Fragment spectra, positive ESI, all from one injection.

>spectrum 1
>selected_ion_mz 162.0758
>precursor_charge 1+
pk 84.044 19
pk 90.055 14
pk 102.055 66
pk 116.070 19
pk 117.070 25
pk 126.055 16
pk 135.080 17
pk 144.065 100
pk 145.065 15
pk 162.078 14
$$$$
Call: Ion C6H12NO4+, likely [M+H]+ of C6H11NO4; structure open. Retention time: 0.3 min.
Fragment ions: 84.044 C4H6NO+ loss of C2H6O3 | 90.055 C3H8NO2+ loss of C3H4O2 | 102.055 C4H8NO2+ loss of C2H4O2 | 116.070 C5H10NO2+ loss of CH2O2 | 126.055 C6H8NO2+ loss of 2 H2O | 144.065 C6H10NO3+ loss of H2O

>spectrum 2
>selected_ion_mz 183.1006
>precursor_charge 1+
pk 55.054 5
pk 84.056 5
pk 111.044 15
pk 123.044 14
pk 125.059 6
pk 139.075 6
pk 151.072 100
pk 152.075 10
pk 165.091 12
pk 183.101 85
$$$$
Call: Ion formula C10H15O3+; adduct and structure open. Retention time: 0.5 min.

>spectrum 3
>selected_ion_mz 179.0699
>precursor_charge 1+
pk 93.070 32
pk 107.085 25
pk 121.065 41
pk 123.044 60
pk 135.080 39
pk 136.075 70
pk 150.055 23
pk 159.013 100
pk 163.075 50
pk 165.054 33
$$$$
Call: Ion formula probably C10H11O3+. Retention time: 0.3 min.
Fragment ions: 93.070 C7H9+ loss of C3H2O3 | 107.085 C8H11+ loss of C2O3 | 121.065 C8H9O+ loss of C2H2O2 | 123.044 C7H7O2+ loss of C3H4O | 135.080 C9H11O+ loss of CO2 | 165.054 C9H9O3+ loss of CH2

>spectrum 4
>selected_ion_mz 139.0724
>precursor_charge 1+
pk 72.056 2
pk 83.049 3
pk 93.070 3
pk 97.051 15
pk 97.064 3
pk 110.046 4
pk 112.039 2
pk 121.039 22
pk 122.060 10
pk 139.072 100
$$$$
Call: Ion formula C4H7N6+; adduct and structure open. This scan alone may not settle the call. Retention time: 0.3 min.

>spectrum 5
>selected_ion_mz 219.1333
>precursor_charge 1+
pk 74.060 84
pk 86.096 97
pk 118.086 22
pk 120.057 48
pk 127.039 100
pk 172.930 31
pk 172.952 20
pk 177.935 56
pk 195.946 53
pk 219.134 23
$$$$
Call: Ion C9H19N2O4+, likely [M+H]+ of C9H18N2O4; structure open. Class: Carboxylic acids and derivatives. Retention time: 0.4 min.
Fragment ions: 74.060 C3H8NO+ | 86.096 C5H12N+ | 118.086 C5H12NO2+ | 120.057 C8H8O+• | 127.039 C6H7O3+ loss of C3H12N2O | 219.134 precursor

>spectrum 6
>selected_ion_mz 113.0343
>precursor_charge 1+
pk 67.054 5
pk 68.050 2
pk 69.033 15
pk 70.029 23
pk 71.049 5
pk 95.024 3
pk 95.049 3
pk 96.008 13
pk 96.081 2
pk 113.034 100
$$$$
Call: [M+H]+ of C4H4N2O2, probably Uracil, O=c1cc[nH]c(=O)[nH]1. Retention time: 0.3 min.
Fragment ions: 70.029 C3H4NO+ loss of HNCO | 95.024 C4H3N2O+ loss of H2O | 96.008 C4H2NO2+ loss of NH3 | 113.034 precursor
Possible structures for C4H4N2O2 [M+H]+ (probability): Uracil, O=c1cc[nH]c(=O)[nH]1: 78% | none of these: 22%

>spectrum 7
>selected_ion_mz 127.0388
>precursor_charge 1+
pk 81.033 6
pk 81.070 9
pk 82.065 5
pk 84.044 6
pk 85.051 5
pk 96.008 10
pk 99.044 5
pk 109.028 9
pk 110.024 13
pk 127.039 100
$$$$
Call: Ion formula C6H7O3+; adduct and structure open. This scan alone may not settle the call. Retention time: 0.4 min.

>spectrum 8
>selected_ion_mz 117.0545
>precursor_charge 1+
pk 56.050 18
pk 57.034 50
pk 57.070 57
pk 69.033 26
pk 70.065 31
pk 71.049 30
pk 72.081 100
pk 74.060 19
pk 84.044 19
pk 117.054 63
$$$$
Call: Losses from the precursor: CH2O2 to 71.049, C2H4O2 to 57.034. Fragments with one fitting formula: 71.049 C4H7O+, 69.033 C4H5O+, 57.070 C4H9+, 57.034 C3H5O+, 56.050 C3H6N+. Retention time: 0.5 min.

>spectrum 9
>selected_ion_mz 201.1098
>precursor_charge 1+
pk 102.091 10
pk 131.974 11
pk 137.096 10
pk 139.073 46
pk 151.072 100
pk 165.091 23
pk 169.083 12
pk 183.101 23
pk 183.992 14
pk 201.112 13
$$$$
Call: Ion formula probably C6H13N6O2+. This scan alone may not settle the call. Retention time: 0.5 min.
Possible structures for C6H12N6O2 [M+H]+ (probability): COCNc1nc(N)nc(NCO)n1: 15% | none of these: 85%

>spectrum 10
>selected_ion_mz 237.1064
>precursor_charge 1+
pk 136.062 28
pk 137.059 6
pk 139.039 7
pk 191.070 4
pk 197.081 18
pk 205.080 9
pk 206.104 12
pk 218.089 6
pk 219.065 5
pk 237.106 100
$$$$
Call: Losses from the precursor: CH4O to 205.080. Retention time: 0.4 min.

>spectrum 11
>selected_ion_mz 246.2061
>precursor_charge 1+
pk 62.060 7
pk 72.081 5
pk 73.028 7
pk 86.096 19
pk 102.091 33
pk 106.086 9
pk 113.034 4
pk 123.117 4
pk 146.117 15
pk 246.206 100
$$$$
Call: Ion formula probably C13H28NO3+. Retention time: 0.4 min.
Fragment ions: 62.060 C2H8NO+ | 72.081 C4H10N+ | 73.028 C3H5O2+ | 86.096 C5H12N+ | 102.091 C5H12NO+ | 106.086 C4H12NO2+ | 123.117 C9H15+ | 146.117 C7H16NO2+ | 246.206 precursor
Possible structures for C13H27NO3 [M+H]+ (probability): CC1(C)CC(O)CC(C)(C)N1CCOCCO (in silico): 7% | CC(C)(O)CON1C(C)(C)CC(O)CC1(C)C: 4% | none of these: 89%

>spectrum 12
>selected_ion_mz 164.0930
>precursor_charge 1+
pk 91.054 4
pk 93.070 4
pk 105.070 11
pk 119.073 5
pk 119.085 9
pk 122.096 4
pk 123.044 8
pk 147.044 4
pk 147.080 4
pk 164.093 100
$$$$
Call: Losses from the precursor: CH3NO to 119.073. Fragments with one fitting formula: 122.096 C8H12N+, 119.085 C9H11+, 105.070 C8H9+, 93.070 C7H9+, 91.054 C7H7+. Possible markers: 91.054 (benzyl or tropylium). Retention time: 0.4 min.

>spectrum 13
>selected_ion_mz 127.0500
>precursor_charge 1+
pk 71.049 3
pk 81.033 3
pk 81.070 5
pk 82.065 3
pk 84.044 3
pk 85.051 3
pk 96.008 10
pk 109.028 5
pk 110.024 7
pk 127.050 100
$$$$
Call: Ion C5H7N2O2+, likely [M+H]+ of C5H6N2O2; structure open. Retention time: 0.4 min.

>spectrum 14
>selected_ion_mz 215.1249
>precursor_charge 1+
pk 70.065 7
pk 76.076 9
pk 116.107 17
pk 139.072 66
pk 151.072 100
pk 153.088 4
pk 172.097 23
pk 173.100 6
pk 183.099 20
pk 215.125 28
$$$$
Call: Tentatively 2-N,4-N-bis(methoxymethyl)-1,3,5-triazine-2,4,6-triamine, COCNc1nc(N)nc(NCOC)n1 (C7H14N6O2, [M+H]+). Class: Triazines. Retention time: 0.4 min.
Fragment ions: 70.065 C4H8N+ | 76.076 C3H10NO+ | 183.099 C6H11N6O+ loss of CH4O | 215.125 precursor
Possible structures for C7H14N6O2 [M+H]+ (probability): 2-N,4-N-bis(methoxymethyl)-1,3,5-triazine-2,4,6-triamine, COCNc1nc(N)nc(NCOC)n1: 67% | 2-N,2-N-bis(methoxymethyl)-1,3,5-triazine-2,4,6-triamine, COCN(COC)c1nc(N)nc(N)n1: 10% | none of these: 23%

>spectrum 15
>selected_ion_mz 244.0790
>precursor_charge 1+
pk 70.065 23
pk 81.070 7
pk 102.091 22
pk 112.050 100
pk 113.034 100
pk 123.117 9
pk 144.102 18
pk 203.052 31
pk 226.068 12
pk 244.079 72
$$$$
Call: Ion formula C8H15NNaO6+; adduct and structure open. This scan alone may not settle the call. Retention time: 0.3 min.

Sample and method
Source given for the study: Alternaria
Instrument: Q Exactive
Time: 3 weeks
Extract: ethyl acetate
Method: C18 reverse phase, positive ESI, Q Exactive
Material: fungal culture extract
Study: Chemical and Genetic Fungal Diversity
Keywords: LCMS, ALTERNARIA
Accession: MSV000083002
